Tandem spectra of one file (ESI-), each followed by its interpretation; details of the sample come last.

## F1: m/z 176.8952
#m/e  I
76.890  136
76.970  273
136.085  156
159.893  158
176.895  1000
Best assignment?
Likely inorganic or metal-containing ion. Elutes at 490 s. CE 40.

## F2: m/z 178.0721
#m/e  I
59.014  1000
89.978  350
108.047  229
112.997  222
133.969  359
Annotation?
The ion is C6H12NO5-. The spectrum may be mixed. Elutes at 493 s. CE 30.

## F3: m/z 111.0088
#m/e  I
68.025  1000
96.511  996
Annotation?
The ion is C5H3O3-. A better scan would help confirm this. Elutes at 496 s. CE 30.

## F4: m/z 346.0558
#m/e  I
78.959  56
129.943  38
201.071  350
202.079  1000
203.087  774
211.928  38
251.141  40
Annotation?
Ion formula probably C10H13N5O7P-. Much of the strong signal is not assigned to this ion. Elutes at 496 s. CE 50.

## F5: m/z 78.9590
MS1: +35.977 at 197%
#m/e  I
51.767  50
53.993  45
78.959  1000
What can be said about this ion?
The ion is O3P-. May be an in-source fragment. Elutes at 497 s. CE 30.

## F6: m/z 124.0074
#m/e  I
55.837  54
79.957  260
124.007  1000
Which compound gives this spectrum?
[M-H]- of C2H7NO3S, probably Taurine, NCCS(=O)(=O)O. A better scan would help confirm this. Elutes at 497 s. CE 30.
Structure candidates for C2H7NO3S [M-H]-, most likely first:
- 0.86 Taurine, NCCS(=O)(=O)O
- 0.03 dimethylsulfamic acid, CN(C)S(=O)(=O)O
- 0.11 not listed

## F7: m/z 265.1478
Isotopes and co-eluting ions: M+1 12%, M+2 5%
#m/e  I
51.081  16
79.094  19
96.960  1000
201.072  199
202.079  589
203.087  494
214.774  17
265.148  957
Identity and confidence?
Likely Dodecyl sulfate, CCCCCCCCCCCCOS(=O)(=O)O or a close isomer (C12H26O4S, [M-H]-). Elutes at 502 s. CE 40.

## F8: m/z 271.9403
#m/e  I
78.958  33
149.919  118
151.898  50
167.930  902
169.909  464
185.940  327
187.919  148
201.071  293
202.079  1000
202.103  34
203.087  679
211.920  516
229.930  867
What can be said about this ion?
Mass differences fit C2H2O to 229.930, C2H4O2 to 211.920, C3H2O3 to 185.940. Elutes at 503 s. CE 40.

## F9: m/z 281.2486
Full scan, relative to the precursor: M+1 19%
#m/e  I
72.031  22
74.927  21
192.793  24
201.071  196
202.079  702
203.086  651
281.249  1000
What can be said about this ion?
The ion is C18H33O2-. Much of the strong signal is not assigned to this ion. Elutes at 503 s. CE 40.

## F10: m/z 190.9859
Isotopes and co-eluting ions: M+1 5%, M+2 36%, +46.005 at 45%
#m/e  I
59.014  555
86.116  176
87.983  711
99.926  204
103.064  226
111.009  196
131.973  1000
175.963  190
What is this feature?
Likely inorganic or metal-containing ion. Elutes at 503 s. CE 40.

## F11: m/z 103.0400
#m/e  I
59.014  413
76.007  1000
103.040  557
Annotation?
The ion is C4H7O3-. A better scan would help confirm this. Elutes at 505 s. CE 40.

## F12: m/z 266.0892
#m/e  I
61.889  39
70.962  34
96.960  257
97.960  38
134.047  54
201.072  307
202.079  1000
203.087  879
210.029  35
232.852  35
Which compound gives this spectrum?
Ion formula probably C10H12N5O4-. Much of the strong signal is not assigned to this ion. Elutes at 506 s. CE 50.

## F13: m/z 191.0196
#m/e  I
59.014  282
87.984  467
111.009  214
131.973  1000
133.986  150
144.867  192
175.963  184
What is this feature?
The ion is C6H7O7-. Much of the strong signal is not assigned to this ion. Elutes at 507 s. CE 30.

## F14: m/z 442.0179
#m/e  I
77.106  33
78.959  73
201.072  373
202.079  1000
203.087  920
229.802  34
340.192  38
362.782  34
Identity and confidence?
Likely copper adduct ion: CuC14H19O12-. The spectrum may be mixed. Elutes at 508 s. CE 50.

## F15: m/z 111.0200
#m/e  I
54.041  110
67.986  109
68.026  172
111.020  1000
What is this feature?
Ion formula probably C4H3N2O2-. Elutes at 510 s. CE 30.

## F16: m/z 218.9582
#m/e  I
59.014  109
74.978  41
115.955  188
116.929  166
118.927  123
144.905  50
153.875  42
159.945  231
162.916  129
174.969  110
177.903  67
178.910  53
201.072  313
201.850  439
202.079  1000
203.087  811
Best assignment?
Not annotated. The spectrum may be mixed. Elutes at 513 s. CE 40.

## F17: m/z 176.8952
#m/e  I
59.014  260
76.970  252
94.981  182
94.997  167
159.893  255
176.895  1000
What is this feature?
Likely inorganic or metal-containing ion. Elutes at 521 s. CE 40.

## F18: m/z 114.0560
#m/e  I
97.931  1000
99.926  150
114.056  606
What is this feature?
C5H8NO2-; most likely C5H9NO2 as [M-H]-. No structure assigned. Much of the strong signal is not assigned to this ion. Elutes at 522 s. CE 40.

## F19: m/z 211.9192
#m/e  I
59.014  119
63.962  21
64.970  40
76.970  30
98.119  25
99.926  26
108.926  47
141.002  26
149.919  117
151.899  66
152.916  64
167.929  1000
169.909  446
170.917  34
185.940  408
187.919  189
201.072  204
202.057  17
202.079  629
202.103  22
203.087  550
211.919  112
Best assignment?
Likely inorganic or metal-containing ion. Elutes at 529 s. CE 40.

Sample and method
MS platform: Thermo Orbitrap Exploris 120
Run type: pooled QC
Sample metadata: material: Colon; chromatography: HILIC; Premier ZHILIC column (2.1 × 100 mm, 1.7 μm)
Dataset: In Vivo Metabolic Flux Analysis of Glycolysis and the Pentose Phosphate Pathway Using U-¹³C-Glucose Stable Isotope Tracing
